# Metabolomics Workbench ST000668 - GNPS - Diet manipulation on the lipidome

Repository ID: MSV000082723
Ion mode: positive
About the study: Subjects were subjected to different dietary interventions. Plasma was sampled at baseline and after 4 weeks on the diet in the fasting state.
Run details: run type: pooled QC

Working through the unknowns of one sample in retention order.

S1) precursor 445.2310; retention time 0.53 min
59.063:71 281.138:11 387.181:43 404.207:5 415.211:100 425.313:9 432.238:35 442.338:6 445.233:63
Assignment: Composition C24H33N2O6+; not identified further. This ion alone may not settle the call.

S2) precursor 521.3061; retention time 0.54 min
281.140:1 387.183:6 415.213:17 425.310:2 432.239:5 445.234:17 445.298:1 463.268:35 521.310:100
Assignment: Best ion formula, uncertain: C24H50KO9+. A better scan would help confirm this.

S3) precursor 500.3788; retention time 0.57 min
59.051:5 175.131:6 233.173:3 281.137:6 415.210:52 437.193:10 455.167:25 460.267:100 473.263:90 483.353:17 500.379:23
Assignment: Best ion formula, uncertain: C24H54NO9+. Some main peaks are unassigned, so the spectrum may be mixed.
